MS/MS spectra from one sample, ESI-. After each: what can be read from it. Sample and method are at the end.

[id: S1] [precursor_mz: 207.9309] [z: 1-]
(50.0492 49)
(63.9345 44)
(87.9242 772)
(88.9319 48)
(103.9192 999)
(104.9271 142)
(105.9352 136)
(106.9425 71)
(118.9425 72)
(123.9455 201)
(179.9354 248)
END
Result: Reads as inorganic or metal-containing ion. Confidence 0.80. It comes off at 8.8 min.

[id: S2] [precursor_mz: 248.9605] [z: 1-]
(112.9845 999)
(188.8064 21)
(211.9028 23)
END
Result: Reads as inorganic or metal-containing ion. This scan alone may not settle the call. Confidence 0.78. It comes off at 8.3 min.

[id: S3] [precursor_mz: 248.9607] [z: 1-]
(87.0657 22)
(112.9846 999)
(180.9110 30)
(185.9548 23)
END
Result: Reads as inorganic or metal-containing ion. Confidence 0.65. It comes off at 8.9 min.

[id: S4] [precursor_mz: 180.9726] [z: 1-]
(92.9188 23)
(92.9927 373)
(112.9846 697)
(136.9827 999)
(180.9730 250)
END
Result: Reads as inorganic or metal-containing ion. Confidence 0.80. It comes off at 8.2 min.

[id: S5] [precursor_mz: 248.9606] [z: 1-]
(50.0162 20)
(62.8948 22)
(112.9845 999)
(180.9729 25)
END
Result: Reads as inorganic or metal-containing ion. Confidence 0.65. It comes off at 8.6 min.

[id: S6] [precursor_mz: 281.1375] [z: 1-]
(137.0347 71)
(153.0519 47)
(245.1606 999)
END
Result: Neutral losses: HCl to 245.1606. It comes off at 9.2 min.

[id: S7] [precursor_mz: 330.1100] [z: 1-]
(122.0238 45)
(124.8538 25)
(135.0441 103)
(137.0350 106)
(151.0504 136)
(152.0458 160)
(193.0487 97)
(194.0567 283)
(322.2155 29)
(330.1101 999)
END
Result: Candidate ion formulas, none certain: C16H16N3O5- (score 0.12, explains 77%). It comes off at 8.2 min.

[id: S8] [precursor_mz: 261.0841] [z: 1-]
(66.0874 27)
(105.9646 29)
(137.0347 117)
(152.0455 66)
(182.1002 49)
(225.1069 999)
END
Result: Neutral losses: HCl to 225.1069. It comes off at 8.2 min.

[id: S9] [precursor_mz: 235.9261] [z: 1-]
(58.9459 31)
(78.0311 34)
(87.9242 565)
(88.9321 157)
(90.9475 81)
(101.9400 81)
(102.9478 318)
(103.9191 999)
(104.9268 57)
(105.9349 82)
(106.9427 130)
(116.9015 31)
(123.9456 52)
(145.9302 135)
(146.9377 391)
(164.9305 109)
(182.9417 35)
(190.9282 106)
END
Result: Reads as inorganic or metal-containing ion. Confidence 0.80. It comes off at 8.7 min.

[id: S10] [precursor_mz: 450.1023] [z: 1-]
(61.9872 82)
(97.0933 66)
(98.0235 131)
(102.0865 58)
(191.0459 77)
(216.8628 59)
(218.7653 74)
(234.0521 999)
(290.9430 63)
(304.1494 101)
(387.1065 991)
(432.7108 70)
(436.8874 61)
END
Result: Unknown. It comes off at 8.7 min.

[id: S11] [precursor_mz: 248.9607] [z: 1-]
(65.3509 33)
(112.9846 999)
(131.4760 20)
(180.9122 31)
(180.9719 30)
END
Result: Reads as salt cluster ion (C4H4O8Na3-). This scan alone may not settle the call. Confidence 0.95. It comes off at 8.8 min.

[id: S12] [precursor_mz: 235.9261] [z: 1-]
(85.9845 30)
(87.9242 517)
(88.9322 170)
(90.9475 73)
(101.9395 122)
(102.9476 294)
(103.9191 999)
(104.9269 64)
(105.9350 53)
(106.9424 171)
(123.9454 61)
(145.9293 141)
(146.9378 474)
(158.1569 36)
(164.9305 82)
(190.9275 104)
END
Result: Reads as inorganic or metal-containing ion. Confidence 0.80. It comes off at 8.4 min.

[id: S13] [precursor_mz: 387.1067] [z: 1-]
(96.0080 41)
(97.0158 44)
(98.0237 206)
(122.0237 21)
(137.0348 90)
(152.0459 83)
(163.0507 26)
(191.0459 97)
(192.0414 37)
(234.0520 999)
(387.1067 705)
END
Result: Candidate ion formulas, none certain: C14H20N4O7P- (score 0.22, explains 76%). It comes off at 8.6 min.

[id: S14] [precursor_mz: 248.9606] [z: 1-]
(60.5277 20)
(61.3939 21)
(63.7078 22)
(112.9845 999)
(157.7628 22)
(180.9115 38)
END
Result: Reads as salt cluster ion (C4H4O8Na3-). This scan alone may not settle the call. Confidence 0.95. It comes off at 8.4 min.

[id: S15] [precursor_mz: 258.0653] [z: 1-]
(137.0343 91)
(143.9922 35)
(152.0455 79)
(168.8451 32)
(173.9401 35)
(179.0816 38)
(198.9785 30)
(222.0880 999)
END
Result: Likely formula C10H13N3O3 ([M+Cl]-, ion C10H13ClN3O3-). Another ion of the same compound would help confirm this. Confidence 0.90. It comes off at 8.2 min.
Assigned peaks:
- 222.0880 C10H12N3O3- loss of HCl
- 152.0455 C6H6N3O2- loss of C4H7ClO
- 137.0343 C6H5N2O2- loss of C4H8ClNO

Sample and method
Source: Homo sapiens
MS platform: Thermo Q Exactive HF hybrid Orbitrap
Sample: material: stool; clinical group: no peanut allergy; time: mid-childhood; method: reversed phase C18, negative mode, targeted PRM, derivatized SCFA; treatment: control_mid-childhood; chromatography: Reversed phase; Acquity BEH C18 (150 x 2mm, 1.7um)
Project: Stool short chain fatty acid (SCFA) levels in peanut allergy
